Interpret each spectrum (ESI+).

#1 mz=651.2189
141.0663 (6), 150.0589 (8), 332.8513 (6), 337.1040 (100), 338.0953 (17), 456.9737 (6), 516.7963 (6), 541.1535 (6, C31H25O9+), 586.4641 (11), 622.0167 (9)
ID: Tentatively Diethylene glycol dibenzoate, O=C(OCCOCCOC(=O)c1ccccc1)c1ccccc1 (C18H18O5, [2M+Na]+). This ion alone may not settle the call. Confidence 0.68. RT = 415 s

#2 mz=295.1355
155.0877 (9), 165.0694 (7, C13H9+), 181.0622 (5), 182.0692 (3), 183.0805 (24, C13H11O+), 184.0837 (4), 193.0636 (4, C14H9O+), 211.0750 (100, C14H11O2+ (loss of C5H8O)), 212.0784 (21)
ID: Best ion formula, uncertain: C19H19O3+. Confidence 0.57. RT = 615 s

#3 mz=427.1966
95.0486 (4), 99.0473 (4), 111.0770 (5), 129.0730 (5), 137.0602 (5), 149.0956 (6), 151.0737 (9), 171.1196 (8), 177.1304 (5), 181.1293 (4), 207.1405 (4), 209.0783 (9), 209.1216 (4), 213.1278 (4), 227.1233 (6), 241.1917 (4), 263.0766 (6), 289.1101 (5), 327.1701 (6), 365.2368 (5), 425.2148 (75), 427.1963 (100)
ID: Best ion formula, uncertain: C19H32NaO9+. This ion alone may not settle the call. RT = 569 s

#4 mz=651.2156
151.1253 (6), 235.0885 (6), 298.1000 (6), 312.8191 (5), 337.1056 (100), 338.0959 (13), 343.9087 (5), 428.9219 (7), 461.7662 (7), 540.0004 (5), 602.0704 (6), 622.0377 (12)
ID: Tentatively Diethylene glycol dibenzoate, O=C(OCCOCCOC(=O)c1ccccc1)c1ccccc1 (C18H18O5, [2M+Na]+). This ion alone may not settle the call. Confidence 0.64. RT = 301 s

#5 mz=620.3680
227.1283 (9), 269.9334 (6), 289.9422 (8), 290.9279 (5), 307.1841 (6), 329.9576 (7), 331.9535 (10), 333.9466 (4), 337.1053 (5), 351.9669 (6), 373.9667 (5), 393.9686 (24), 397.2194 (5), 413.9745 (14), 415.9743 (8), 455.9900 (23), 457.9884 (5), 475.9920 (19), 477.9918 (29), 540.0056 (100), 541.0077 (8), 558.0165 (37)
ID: Best ion formula, uncertain: C30H54NO12+. This ion alone may not settle the call. Some main peaks are unassigned, so the spectrum may be mixed. RT = 627 s

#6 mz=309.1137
107.0501 (11, C7H7O+), 131.0498 (29, C9H7O+), 149.0966 (9), 159.0801 (9, C11H11O+), 170.0704 (11), 194.0685 (11), 199.0743 (8, C13H11O2+), 209.1168 (8), 211.0762 (23, C14H11O2+ (loss of C5H6O2)), 217.0678 (7), 221.0965 (10, C16H13O+ (loss of C3H4O3)), 222.1040 (8), 235.1132 (11, C17H15O+ (loss of C2H2O3)), 245.0961 (51, C18H13O+ (loss of CH2O2 + H2O)), 246.1015 (14), 248.0810 (12), 249.0857 (8), 263.1046 (100, C18H15O2+ (loss of CH2O2)), 263.1659 (11), 273.0917 (11, C19H13O2+ (loss of 2 H2O)), 291.1047 (28, C19H15O3+ (loss of H2O)), 307.1515 (23)
ID: Best ion formula, uncertain: C19H17O4+. Confidence 0.81. RT = 544 s

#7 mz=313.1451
105.0331 (23, C7H5O+), 149.0584 (45, C9H9O2+), 183.0795 (25, C13H11O+), 211.0765 (100, C14H11O2+), 212.0780 (24), 220.0881 (14), 221.0991 (14), 225.0527 (13, C14H9O3+ (loss of C5H12O)), 225.0892 (28, C15H13O2+ (loss of C4H8O2)), 226.0921 (14), 231.0783 (20, C17H11O+ (loss of C2H10O3)), 231.1146 (14, C18H15+ (loss of CH6O4)), 233.1024 (16), 235.0710 (19), 237.0907 (46, C16H13O2+ (loss of C3H8O2)), 238.0997 (13), 249.0962 (32), 249.1246 (13, C18H17O+ (loss of CH2O2 + H2O)), 259.1116 (42, C19H15O+ (loss of 3 H2O)), 260.1202 (14), 262.0974 (18), 277.1224 (25, C19H17O2+ (loss of 2 H2O))
ID: C19H21O4+; most likely C19H20O4 as [M+H]+. No structure assigned. Confidence 0.77. RT = 533 s

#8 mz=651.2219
285.0632 (7, C12H13O8+), 298.1232 (5), 337.1045 (100), 338.1065 (13), 386.7802 (5), 395.8232 (5), 429.8662 (4), 449.7321 (4), 515.7200 (5), 622.0237 (27), 623.0195 (4)
ID: Best ion formula, uncertain: C36H36NaO10+. Confidence 0.62. RT = 16 s

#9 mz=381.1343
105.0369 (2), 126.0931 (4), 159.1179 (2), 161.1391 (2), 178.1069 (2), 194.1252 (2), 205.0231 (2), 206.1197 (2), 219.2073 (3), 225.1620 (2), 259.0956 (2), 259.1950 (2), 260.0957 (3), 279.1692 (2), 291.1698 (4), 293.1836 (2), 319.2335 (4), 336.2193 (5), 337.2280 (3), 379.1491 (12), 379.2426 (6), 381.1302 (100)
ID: Fragments with one fitting formula: 161.1391 C6H17N4O+, 126.0931 C7H12NO+. RT = 685 s

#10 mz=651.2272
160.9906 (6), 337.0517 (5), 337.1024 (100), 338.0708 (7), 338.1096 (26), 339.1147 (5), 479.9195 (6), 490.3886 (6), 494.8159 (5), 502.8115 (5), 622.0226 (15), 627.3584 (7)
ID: Tentatively Diethylene glycol dibenzoate, O=C(OCCOCCOC(=O)c1ccccc1)c1ccccc1 (C18H18O5, [2M+Na]+). This ion alone may not settle the call. Confidence 0.57. RT = 299 s

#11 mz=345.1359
105.0328 (11, C7H5O+), 163.0757 (16, C10H11O2+), 181.0646 (9, C13H9O+), 183.0787 (15, C13H11O+), 193.0637 (5, C14H9O+), 211.0755 (100, C14H11O2+), 212.0796 (15), 223.0729 (11, C15H11O2+), 225.0908 (22, C15H13O2+), 231.0800 (5, C17H11O+), 237.0868 (5), 245.0954 (18, C18H13O+), 248.0796 (9), 249.0900 (6, C17H13O2+ (loss of C2H8O4)), 251.0748 (7), 255.0785 (7, C19H11O+ (loss of H10O5)), 263.1037 (21, C18H15O2+ (loss of CH6O4)), 265.1198 (6, C18H17O2+ (loss of CH4O4)), 267.0621 (18, C16H11O4+ (loss of C3H10O2)), 273.0881 (9, C19H13O2+ (loss of H8O4)), 283.1322 (18, C18H19O3+ (loss of CH2O3)), 311.0891 (5, C18H15O5+ (loss of CH6O))
ID: Best ion formula, uncertain: C19H21O6+. The call may need more than this one scan. Confidence 0.67. RT = 528 s.
Possible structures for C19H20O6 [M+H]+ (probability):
- carpinontriol B, O=C1CCc2ccc(O)c(c2)-c2cc(ccc2O)CC(O)C(O)C1O 0.09
- Carpinontriol A, O=C1CC(O)C(O)Cc2ccc(O)c(c2)-c2cc(ccc2O)CC1O 0.07
- O=C1CC(O)Cc2ccc(O)c(c2)-c2cc(ccc2O)CC(O)C1O 0.03
- not listed 0.81

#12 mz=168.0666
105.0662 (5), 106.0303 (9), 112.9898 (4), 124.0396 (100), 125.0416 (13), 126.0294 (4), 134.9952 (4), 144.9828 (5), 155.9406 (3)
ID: Formula candidates: C8H10NO3+ 0.76. If right, neutral C8H9NO3, [M+H]+. If C8H10NO3+: fragments: 124.0396 C6H6NO2+, 106.0303 C6H4NO+. RT = 74 s

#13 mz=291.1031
111.0786 (5), 125.0973 (6), 155.1110 (5), 169.0685 (9), 170.0720 (23), 202.0760 (8), 206.0705 (5), 207.1192 (6, C16H15+ (loss of C3O3)), 217.1018 (10, C17H13+ (loss of C2H2O3)), 220.0894 (12), 221.0940 (5), 222.0955 (6), 235.0746 (9, C16H11O2+ (loss of C3H4O)), 235.1120 (14, C17H15O+ (loss of C2O2)), 243.0808 (5, C18H11O+ (loss of CH4O2)), 245.0967 (48, C18H13O+ (loss of CH2O2)), 246.1016 (21), 261.0936 (11, C18H13O2+ (loss of CH2O)), 262.0940 (6), 263.1057 (100, C18H15O2+ (loss of CO)), 264.1084 (20), 273.0975 (7)
ID: Best ion formula, uncertain: C19H15O3+. Confidence 0.74. RT = 543 s

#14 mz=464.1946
105.0335 (16, C7H5O+), 121.0999 (3), 134.1004 (4), 137.0600 (4), 149.0225 (20, C8H5O3+), 149.0599 (100, C9H9O2+), 150.0639 (10), 155.1011 (3), 167.0329 (4), 173.1164 (3), 193.0507 (6, C10H9O4+), 193.0862 (6, C11H13O3+), 227.1265 (8, C12H19O4+), 445.2307 (3), 447.2094 (4), 461.2128 (4), 462.2308 (5)
ID: C23H30NO9+; most likely C23H26O9 as [M+NH4]+. No structure assigned. Class: Benzene and substituted derivatives. A better scan would help confirm this. Confidence 0.85. RT = 605 s.
Possible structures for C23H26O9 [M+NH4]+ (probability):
- O=C(OCCOCCOC(=O)c1ccccc1C(=O)OCCOCCO)c1ccccc1 (in silico) 0.18
- not listed 0.82

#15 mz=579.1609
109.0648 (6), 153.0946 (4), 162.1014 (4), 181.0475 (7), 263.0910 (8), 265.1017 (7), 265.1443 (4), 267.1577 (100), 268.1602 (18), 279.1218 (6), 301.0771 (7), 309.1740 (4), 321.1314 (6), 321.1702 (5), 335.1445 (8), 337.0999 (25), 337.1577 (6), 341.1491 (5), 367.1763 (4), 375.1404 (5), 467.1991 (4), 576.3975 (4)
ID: Formula candidates: C20H37O15P2+ 0.10. RT = 536 s

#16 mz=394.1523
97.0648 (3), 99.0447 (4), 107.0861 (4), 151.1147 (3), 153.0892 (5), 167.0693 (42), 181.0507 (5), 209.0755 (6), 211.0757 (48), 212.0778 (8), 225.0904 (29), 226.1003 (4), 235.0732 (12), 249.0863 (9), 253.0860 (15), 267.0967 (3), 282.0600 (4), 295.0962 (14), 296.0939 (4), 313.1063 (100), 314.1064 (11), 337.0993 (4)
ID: Not annotated. RT = 523 s

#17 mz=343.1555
105.0350 (100, C7H5O+), 113.8501 (10), 145.1491 (7), 147.1168 (7, C11H15+), 157.9692 (7), 159.0780 (7), 161.1340 (9, C12H17+), 163.0762 (35, C10H11O2+), 173.0463 (7, C7H9O5+), 196.0120 (6), 209.0352 (6), 227.8760 (6), 256.9692 (7), 308.1978 (7), 314.9162 (7)
ID: Tentatively Di(propylene glycol) dibenzoate, CC(COCC(C)OC(=O)c1ccccc1)OC(=O)c1ccccc1 (C20H22O5, [M+H]+). Confidence 0.57. RT = 179 s.
Possible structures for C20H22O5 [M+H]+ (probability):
- Di(propylene glycol) dibenzoate, CC(COCC(C)OC(=O)c1ccccc1)OC(=O)c1ccccc1 0.57
- 2-(2-benzoyloxypropoxy)propyl benzoate, CC(COC(=O)c1ccccc1)OCC(C)OC(=O)c1ccccc1 0.08
- 3-(2-benzoyloxypropoxy)propyl benzoate, CC(COCCCOC(=O)c1ccccc1)OC(=O)c1ccccc1 0.06
- not listed 0.29

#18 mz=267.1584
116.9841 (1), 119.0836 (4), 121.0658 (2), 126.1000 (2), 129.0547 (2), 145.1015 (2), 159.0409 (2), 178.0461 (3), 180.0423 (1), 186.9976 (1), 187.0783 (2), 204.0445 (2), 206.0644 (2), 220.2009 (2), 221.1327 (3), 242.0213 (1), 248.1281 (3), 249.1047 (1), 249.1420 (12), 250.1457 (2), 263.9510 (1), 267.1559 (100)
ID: Best ion formula, uncertain: C15H23O4+. A better scan would help confirm this. RT = 542 s

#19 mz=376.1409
161.0652 (3), 183.0432 (4), 203.0881 (3), 211.0753 (100, C14H11O2+), 212.0819 (9), 213.0901 (4, C14H13O2+), 221.0970 (4, C16H13O+), 227.0722 (3), 231.0777 (9, C17H11O+), 233.0941 (3), 235.0726 (6, C16H11O2+), 249.0900 (46, C17H13O2+), 250.0964 (8), 251.1126 (3), 257.0822 (6, C15H13O4+), 267.1017 (15, C17H15O3+), 277.0860 (21, C18H13O3+ (loss of CH9NO4)), 278.0923 (4), 295.0965 (81, C18H15O4+ (loss of CH7NO3)), 296.0973 (16), 313.1052 (12, C18H17O5+ (loss of CH5NO2)), 314.1074 (4)
ID: Best ion formula, uncertain: C19H22NO7+. Confidence 0.57. RT = 539 s

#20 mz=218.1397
95.0859 (43, C7H11+), 98.0683 (10), 99.0448 (100, C5H7O2+), 99.0651 (11), 100.0492 (11), 107.0494 (7, C7H7O+), 109.0667 (10), 109.1003 (17, C8H13+), 119.0881 (20), 123.0811 (43, C8H11O+ (loss of C2H9NO3)), 125.0584 (28, C7H9O2+ (loss of C3H11NO2)), 126.0536 (7), 127.0739 (24, C7H11O2+ (loss of C3H9NO2)), 133.0277 (7), 137.0932 (19), 139.0738 (8, C8H11O2+ (loss of C2H9NO2)), 141.0957 (12), 147.0800 (16, C10H11O+ (loss of H9NO3)), 155.1068 (36, C9H15O2+ (loss of CH5NO2)), 165.0903 (9, C10H13O2+ (loss of 2 H2O + NH3)), 166.0941 (11), 183.1019 (41, C10H15O3+ (loss of H2O + NH3))
ID: C10H20NO4+; most likely C10H16O4 as [M+NH4]+. No structure assigned. Confidence 0.89. RT = 506 s.
Possible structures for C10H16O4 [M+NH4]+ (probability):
- 6,9-dioxo-decanoic acid, CC(=O)CCC(=O)CCCCC(=O)O 0.31
- 4-acetyl-4-hydroxyoctane-2,7-dione, CC(=O)CCC(O)(CC(C)=O)C(C)=O 0.03
- not listed 0.66

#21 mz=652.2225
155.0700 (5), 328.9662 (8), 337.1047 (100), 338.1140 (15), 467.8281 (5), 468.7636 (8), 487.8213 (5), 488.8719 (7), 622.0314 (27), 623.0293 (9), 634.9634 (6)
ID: Formula candidates: C30H38NO15+ 0.17. RT = 244 s

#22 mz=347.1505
155.0846 (3), 165.0697 (4, C13H9+), 183.0803 (10, C13H11O+), 207.0808 (4), 209.0958 (6, C15H13O+), 211.0749 (100, C14H11O2+), 212.0791 (15), 225.0899 (16, C15H13O2+), 229.0995 (6, C18H13+), 231.0795 (3), 233.0952 (6, C17H13O+), 235.0746 (5, C16H11O2+), 237.0903 (3), 247.1119 (3), 249.0907 (5, C17H13O2+ (loss of C2H10O4)), 251.1076 (11, C17H15O2+ (loss of C2H8O4)), 253.0866 (7, C16H13O3+ (loss of C3H10O3)), 257.0962 (8, C19H13O+ (loss of H10O5)), 275.1068 (9, C19H15O2+ (loss of H8O4))
ID: Tentatively Oc1ccc2cc1-c1cc(ccc1O)CC(O)C(O)CC(O)C(O)C2 or a related isomer (C19H22O6, [M+H]+). Confidence 0.50. RT = 516 s.
Possible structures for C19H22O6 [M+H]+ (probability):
- Oc1ccc2cc1-c1cc(ccc1O)CC(O)C(O)CC(O)C(O)C2 0.35
- Oc1ccc2cc1-c1cc(ccc1O)CC(O)C(O)C(O)CC(O)C2 0.11
- not listed 0.54

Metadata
Study organism: Colostethus panamansis
Instrument: maXis
Extract: ethyl acetate
Medium: R2A broth
Setting: dorsal skin
Study: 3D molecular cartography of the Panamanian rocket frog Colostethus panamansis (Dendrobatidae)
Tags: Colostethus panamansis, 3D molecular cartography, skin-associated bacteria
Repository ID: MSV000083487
